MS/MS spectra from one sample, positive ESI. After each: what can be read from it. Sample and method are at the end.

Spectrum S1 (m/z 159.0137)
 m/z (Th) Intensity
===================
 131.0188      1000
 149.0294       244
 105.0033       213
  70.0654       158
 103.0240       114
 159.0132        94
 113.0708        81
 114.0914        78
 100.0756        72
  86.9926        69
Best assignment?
Precursor loses CO to 131.0188. RT 22 s.

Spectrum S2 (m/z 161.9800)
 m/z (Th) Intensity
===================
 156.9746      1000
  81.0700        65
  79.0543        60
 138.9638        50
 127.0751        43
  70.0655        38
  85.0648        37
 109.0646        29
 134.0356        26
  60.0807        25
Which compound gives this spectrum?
Not annotated. RT 23 s.

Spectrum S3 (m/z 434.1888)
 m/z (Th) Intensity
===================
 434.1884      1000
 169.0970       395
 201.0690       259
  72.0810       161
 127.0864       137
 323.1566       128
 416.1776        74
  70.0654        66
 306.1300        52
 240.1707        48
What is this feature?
Ion C17H32N5O4S2+, likely [M+H]+ of C17H31N5O4S2; structure open. Class: Carboxylic acids and derivatives. Confidence 0.87. RT 24 s.
Assigned peaks: 70.0654 C4H8N+; 72.0810 C4H10N+; 127.0864 C6H11N2O+; 169.0970 C8H13N2O2+; 240.1707 C12H22N3O2+; 306.1300 C12H24N3O2S2+; 323.1566 C12H27N4O2S2+; 416.1776 C17H30N5O3S2+ loss of H2O; 434.1884 C17H32N5O4S2+ (precursor)

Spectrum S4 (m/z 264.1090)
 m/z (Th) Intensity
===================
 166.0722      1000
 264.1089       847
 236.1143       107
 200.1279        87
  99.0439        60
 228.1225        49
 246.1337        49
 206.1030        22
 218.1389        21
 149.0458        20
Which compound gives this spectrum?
Ion C11H14N5O3+, likely [M+H]+ of C11H13N5O3; structure open. This scan alone may not settle the call. Confidence 0.81. RT 24 s.
Assigned peaks: 99.0439 C5H7O2+; 166.0722 C6H8N5O+ loss of C5H6O2; 236.1143 C10H14N5O2+ loss of CO; 264.1089 C11H14N5O3+ (precursor)

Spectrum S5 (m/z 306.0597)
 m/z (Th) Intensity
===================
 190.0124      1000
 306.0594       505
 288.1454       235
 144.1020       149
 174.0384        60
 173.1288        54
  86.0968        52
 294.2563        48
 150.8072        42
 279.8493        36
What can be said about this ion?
Ion formula probably C10H13KN5O4+. Another ion of the same compound would help confirm this. Confidence 0.72. RT 25 s.

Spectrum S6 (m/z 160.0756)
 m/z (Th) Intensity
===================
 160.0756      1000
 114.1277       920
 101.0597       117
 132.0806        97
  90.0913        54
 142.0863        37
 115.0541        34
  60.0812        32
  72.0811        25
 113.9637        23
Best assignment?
Ion formula probably C10H10NO+. RT 25 s.

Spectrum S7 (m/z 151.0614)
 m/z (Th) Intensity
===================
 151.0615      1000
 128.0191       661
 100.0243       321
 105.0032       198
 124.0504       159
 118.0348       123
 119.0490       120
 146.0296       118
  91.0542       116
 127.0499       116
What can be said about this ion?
Ion formula probably C6H7N4O+. This scan alone may not settle the call. Some main peaks are unassigned, so the spectrum may be mixed. RT 25 s.

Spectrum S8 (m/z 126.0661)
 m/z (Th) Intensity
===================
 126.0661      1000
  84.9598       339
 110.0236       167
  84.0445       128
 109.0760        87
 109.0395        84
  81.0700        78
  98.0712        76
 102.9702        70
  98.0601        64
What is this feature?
Ion C5H8N3O+, likely [M+H]+ of C5H7N3O; structure open. RT 26 s.

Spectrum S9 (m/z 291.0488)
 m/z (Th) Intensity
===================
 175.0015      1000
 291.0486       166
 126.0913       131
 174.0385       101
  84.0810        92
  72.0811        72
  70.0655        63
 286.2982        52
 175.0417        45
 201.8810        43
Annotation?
Tentative formulas, best first: C8H12N4O6P+ (score 0.45, explains 70%); C9H12ClN4O5+ (score 0.09, explains 70%). Fragments with one fitting formula: 84.0810 C5H10N+, 72.0811 C4H10N+, 70.0655 C4H8N+. RT 26 s.

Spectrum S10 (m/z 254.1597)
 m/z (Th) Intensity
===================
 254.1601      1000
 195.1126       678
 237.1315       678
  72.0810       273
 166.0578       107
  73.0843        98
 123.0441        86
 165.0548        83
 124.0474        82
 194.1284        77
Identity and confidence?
Ion formula probably C10H24NO6+. The call may need more than this one scan. RT 26 s.

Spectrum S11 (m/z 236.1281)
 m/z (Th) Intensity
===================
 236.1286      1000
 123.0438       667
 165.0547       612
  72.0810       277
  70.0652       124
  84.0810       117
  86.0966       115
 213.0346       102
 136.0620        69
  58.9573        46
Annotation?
Ion C13H18NO3+, likely [M+H]+ of C13H17NO3; structure open. Confidence 0.77. RT 27 s.
Possible structures for C13H17NO3 [M+H]+ (probability): 3-(3,4-dihydroxyphenyl)-1-pyrrolidin-1-ylpropan-1-one, O=C(CCc1ccc(O)c(O)c1)N1CCCC1 (0.16); 3-(4-hydroxyphenyl)-2-pyrrolidin-1-ylpropanoic acid, O=C(O)C(Cc1ccc(O)cc1)N1CCCC1 (0.04); none of these (0.80)
Assigned peaks: 70.0652 C4H8N+; 72.0810 C4H10N+; 84.0810 C5H10N+; 86.0966 C5H12N+; 123.0438 C7H7O2+; 165.0547 C9H9O3+ loss of C4H9N; 236.1286 C13H18NO3+ (precursor)

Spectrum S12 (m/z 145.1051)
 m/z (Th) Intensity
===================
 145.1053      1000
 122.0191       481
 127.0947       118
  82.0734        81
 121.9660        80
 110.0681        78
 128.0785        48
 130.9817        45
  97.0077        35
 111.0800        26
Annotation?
Ion formula probably C7H14NO2+. The selected precursor is its M+1 isotope peak. RT 28 s.

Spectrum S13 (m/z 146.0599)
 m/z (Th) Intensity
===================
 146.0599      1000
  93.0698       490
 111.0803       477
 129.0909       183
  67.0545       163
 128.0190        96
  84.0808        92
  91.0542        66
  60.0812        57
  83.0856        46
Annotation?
Ion formula probably C9H8NO+. This scan alone may not settle the call. RT 28 s.

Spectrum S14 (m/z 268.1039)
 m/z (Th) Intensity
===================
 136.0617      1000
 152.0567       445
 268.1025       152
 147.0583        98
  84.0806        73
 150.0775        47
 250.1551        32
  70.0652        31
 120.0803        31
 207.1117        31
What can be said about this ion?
[M+H]+ of C10H13N5O4; best candidate, uncertain: Adenosine, Nc1ncnc2c1ncn2C1OC(CO)C(O)C1O. Class: Purine nucleosides. Confidence 0.66. RT 28 s.
Possible structures for C10H13N5O4 [M+H]+ (probability): Adenosine, Nc1ncnc2c1ncn2C1OC(CO)C(O)C1O (0.66); none of these (0.34)
Assigned peaks: 84.0806 C5H10N+; 136.0617 C5H6N5+; 150.0775 C6H8N5+; 152.0567 C5H6N5O+; 268.1025 C10H14N5O4+ (precursor)

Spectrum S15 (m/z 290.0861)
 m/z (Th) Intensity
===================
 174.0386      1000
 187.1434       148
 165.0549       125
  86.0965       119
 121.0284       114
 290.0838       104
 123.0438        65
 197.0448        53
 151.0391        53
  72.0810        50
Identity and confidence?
Fragments with one fitting formula: 123.0438 C7H7O2+, 86.0965 C5H12N+. RT 29 s.

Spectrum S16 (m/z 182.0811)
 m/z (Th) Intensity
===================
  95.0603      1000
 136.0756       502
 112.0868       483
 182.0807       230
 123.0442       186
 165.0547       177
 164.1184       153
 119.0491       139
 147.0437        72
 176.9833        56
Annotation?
Ion formula C9H12NO3+; adduct and structure open. RT 29 s.

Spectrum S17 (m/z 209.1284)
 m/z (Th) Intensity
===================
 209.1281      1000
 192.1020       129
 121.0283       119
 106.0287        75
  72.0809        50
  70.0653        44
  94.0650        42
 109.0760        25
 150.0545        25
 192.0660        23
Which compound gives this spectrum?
Ion formula C11H17N2O2+; adduct and structure open. This scan alone may not settle the call. Confidence 0.93. RT 30 s.
Assigned peaks: 70.0653 C4H8N+; 72.0809 C4H10N+; 94.0650 C6H8N+; 106.0287 C6H4NO+; 109.0760 C6H9N2+; 121.0283 C7H5O2+ loss of C4H12N2; 150.0545 C8H8NO2+ loss of C3H9N; 192.1020 C11H14NO2+ loss of NH3; 209.1281 C11H17N2O2+ (precursor)

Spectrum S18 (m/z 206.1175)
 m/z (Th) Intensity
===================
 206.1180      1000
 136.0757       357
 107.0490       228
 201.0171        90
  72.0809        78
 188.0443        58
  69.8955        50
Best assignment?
Ion C12H16NO2+, likely [M+H]+ of C12H15NO2; structure open. Confidence 0.88. RT 30 s.
Assigned peaks: 72.0809 C4H10N+; 107.0490 C7H7O+ loss of C5H9NO; 136.0757 C8H10NO+ loss of C4H6O; 206.1180 C12H16NO2+ (precursor)

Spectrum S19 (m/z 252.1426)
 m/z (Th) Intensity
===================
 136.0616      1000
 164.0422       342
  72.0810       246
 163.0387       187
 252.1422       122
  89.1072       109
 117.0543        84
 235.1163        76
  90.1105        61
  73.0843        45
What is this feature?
Fragments with one fitting formula: 117.0543 C5H9O3+, 89.1072 C4H13N2+, 72.0810 C4H10N+. RT 31 s.

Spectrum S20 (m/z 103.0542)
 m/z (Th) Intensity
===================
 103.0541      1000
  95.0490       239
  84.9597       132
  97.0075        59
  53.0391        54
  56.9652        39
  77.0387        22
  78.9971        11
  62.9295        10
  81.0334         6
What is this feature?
Ion formula C8H7+; adduct and structure open. This scan alone may not settle the call. RT 32 s.

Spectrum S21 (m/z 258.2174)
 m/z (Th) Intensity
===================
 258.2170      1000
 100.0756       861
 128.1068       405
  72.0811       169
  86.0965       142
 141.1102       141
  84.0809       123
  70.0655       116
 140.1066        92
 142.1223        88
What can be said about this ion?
Ion C13H28N3O2+, likely [M+H]+ of C13H27N3O2; structure open. Confidence 0.84. RT 32 s.
Possible structures for C13H27N3O2 [M+H]+ (probability): CCCC(=O)NCCCCNCCCNC(C)=O (in silico) (0.12); CCCC(=O)NCCCNCCCCNC(C)=O (in silico) (0.07); none of these (0.81)
Assigned peaks: 70.0655 C4H8N+; 72.0811 C4H10N+; 84.0809 C5H10N+; 86.0965 C5H12N+; 100.0756 C5H10NO+; 128.1068 C7H14NO+; 140.1066 C8H14NO+; 142.1223 C8H16NO+; 258.2170 C13H28N3O2+ (precursor)

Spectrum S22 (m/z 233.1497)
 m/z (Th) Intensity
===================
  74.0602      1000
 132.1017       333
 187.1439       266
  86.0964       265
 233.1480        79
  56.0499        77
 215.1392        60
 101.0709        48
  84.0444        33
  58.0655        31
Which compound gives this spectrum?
Ion C10H21N2O4+, likely [M+H]+ of C10H20N2O4; structure open. Class: Carboxylic acids and derivatives. Confidence 0.99. RT 32 s.
Possible structures for C10H20N2O4 [M+H]+ (probability): Threonylleucine, CC(C)CC(NC(=O)C(N)C(C)O)C(=O)O (0.30); Thr-Ile, CCC(C)C(NC(=O)C(N)C(C)O)C(=O)O (0.10); none of these (0.60)
Assigned peaks: 56.0499 C3H6N+; 74.0602 C3H8NO+; 86.0964 C5H12N+; 101.0709 C4H9N2O+; 132.1017 C6H14NO2+; 187.1439 C9H19N2O2+ loss of CH2O2; 215.1392 C10H19N2O3+ loss of H2O; 233.1480 C10H21N2O4+ (precursor)

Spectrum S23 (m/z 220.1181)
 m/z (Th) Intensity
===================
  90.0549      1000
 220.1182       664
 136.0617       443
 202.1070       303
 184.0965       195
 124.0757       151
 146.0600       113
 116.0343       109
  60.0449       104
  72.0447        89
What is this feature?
Likely pantothenic acid, CC(C)(CO)C(O)C(=O)NCCC(=O)O (C9H17NO5, [M+H]+). Confidence 0.82. RT 33 s.
Possible structures for C9H17NO5 [M+H]+ (probability): pantothenic acid, CC(C)(CO)C(O)C(=O)NCCC(=O)O (0.82); none of these (0.18)
Assigned peaks: 60.0449 C2H6NO+; 72.0447 C3H6NO+; 90.0549 C3H8NO2+; 116.0343 C4H6NO3+ (piece *C(=O)NCCC(=O)O); 124.0757 C7H10NO+ loss of C2H8O4; 184.0965 C9H14NO3+ loss of 2 H2O; 202.1070 C9H16NO4+ loss of H2O; 220.1182 C9H18NO5+ (precursor)

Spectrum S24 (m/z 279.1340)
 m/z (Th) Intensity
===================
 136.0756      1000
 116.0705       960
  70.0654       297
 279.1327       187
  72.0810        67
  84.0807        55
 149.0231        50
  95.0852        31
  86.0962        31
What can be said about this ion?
Likely tyrosyl-proline, NC(Cc1ccc(O)cc1)C(=O)N1CCCC1C(=O)O or a close isomer (C14H18N2O4, [M+H]+). Class: Carboxylic acids and derivatives. Confidence 0.78. RT 33 s.
Possible structures for C14H18N2O4 [M+H]+ (probability): tyrosyl-proline, NC(Cc1ccc(O)cc1)C(=O)N1CCCC1C(=O)O (0.78); none of these (0.22)
Assigned peaks: 70.0654 C4H8N+; 72.0810 C4H10N+; 84.0807 C5H10N+; 116.0705 C5H10NO2+; 136.0756 C8H10NO+; 149.0231 C8H5O3+; 279.1327 C14H19N2O4+ (precursor)

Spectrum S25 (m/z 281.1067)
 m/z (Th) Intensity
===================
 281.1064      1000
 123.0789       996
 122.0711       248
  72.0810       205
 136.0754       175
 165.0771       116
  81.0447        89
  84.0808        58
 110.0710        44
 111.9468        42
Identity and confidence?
[M+H]+ of C12H16N4O2S; best candidate, uncertain: Cc1ncc(Cn2c(C)c(CCO)sc2=O)c(N)n1. Confidence 0.53. RT 35 s.
Possible structures (probability): Cc1ncc(Cn2c(C)c(CCO)sc2=O)c(N)n1 as [M+H]+ (0.53); Cc1ncc(C[n+]2csc(CCOO)c2C)c(N)n1 as [M]+ (0.06); CC1=C(CCO)S(=O)C=[N+]1Cc1cnc(C)nc1N as [M]+ (0.04); Cc1ncc(C[n+]2csc(C(O)CO)c2C)c(N)n1 as [M]+ (0.03); none of these (0.34)
Assigned peaks: 72.0810 C4H10N+; 81.0447 C4H5N2+; 84.0808 C5H10N+; 110.0710 C5H8N3+; 122.0711 C6H8N3+; 123.0789 C6H9N3+•; 136.0754 C8H10NO+; 165.0771 C7H9N4O+; 281.1064 C12H17N4O2S+ (precursor)

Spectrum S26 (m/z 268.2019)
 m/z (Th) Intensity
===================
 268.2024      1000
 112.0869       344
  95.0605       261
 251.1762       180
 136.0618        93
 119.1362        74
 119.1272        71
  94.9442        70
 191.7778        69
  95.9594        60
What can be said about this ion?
Ion C14H26N3O2+, likely [M+H]+ of C14H25N3O2; structure open. Confidence 0.84. RT 38 s.
Assigned peaks: 95.0605 C5H7N2+; 112.0869 C5H10N3+; 251.1762 C14H23N2O2+ loss of NH3; 268.2024 C14H26N3O2+ (precursor)

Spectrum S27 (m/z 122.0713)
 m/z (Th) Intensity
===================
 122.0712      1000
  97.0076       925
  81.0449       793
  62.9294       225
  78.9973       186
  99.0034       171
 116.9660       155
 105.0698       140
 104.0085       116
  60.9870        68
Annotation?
Ion formula C6H8N3+; adduct and structure open. RT 39 s.

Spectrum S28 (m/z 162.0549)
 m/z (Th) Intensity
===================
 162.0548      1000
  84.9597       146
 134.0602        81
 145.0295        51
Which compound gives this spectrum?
Ion C9H8NO2+, likely [M+H]+ of C9H7NO2; structure open. RT 40 s.

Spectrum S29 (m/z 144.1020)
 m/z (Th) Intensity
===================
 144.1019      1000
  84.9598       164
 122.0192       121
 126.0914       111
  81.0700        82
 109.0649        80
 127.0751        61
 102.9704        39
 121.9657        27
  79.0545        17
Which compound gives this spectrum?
Ion formula C7H14NO2+; adduct and structure open. RT 41 s.

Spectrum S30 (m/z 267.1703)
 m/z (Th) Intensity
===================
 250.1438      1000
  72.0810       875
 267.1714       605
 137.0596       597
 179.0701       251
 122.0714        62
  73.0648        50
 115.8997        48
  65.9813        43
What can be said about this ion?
[M+H]+ of C14H22N2O3; best candidate, uncertain: COc1cc(CCC(=O)NCCCCN)ccc1O. Class: Phenols. Confidence 0.69. RT 42 s.
Possible structures for C14H22N2O3 [M+H]+ (probability): COc1cc(CCC(=O)NCCCCN)ccc1O (0.69); none of these (0.31)
Assigned peaks: 72.0810 C4H10N+; 73.0648 C4H9O+; 137.0596 C8H9O2+; 179.0701 C10H11O3+ loss of C4H12N2; 250.1438 C14H20NO3+ loss of NH3; 267.1714 C14H23N2O3+ (precursor)

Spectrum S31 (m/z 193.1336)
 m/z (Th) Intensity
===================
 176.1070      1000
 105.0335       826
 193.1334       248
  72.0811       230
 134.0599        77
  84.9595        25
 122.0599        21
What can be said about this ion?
[M+H]+ of C11H16N2O; best candidate, uncertain: Aminobutyl benzamide, NCCCCNC(=O)c1ccccc1. Class: Benzene and substituted derivatives. Confidence 0.68. RT 43 s.
Possible structures for C11H16N2O [M+H]+ (probability): Aminobutyl benzamide, NCCCCNC(=O)c1ccccc1 (0.68); none of these (0.32)
Assigned peaks: 72.0811 C4H10N+; 105.0335 C7H5O+ loss of C4H12N2; 134.0599 C8H8NO+ loss of C3H9N; 176.1070 C11H14NO+ loss of NH3; 193.1334 C11H17N2O+ (precursor)

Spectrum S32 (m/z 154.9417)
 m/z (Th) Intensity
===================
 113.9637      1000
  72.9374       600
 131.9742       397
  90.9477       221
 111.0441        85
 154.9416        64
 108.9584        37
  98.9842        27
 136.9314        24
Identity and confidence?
Reads as inorganic or metal-containing ion. Confidence 0.80. RT 44 s.

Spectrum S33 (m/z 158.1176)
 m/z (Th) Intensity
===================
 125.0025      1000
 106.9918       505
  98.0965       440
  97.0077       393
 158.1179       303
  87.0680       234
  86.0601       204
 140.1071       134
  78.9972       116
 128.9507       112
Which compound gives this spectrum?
Ion C8H16NO2+, likely [M+H]+ of C8H15NO2; structure open. Some main peaks are unassigned, so the spectrum may be mixed. RT 44 s.

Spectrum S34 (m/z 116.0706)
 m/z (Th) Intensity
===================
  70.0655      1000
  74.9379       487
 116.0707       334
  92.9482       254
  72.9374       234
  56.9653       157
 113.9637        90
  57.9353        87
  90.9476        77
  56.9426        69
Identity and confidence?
Likely Proline, O=C(O)C1CCCN1 (C5H9NO2, [M+H]+). RT 45 s.

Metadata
Source given for the study: environmental samples
Acquired on: Q Exactive
Run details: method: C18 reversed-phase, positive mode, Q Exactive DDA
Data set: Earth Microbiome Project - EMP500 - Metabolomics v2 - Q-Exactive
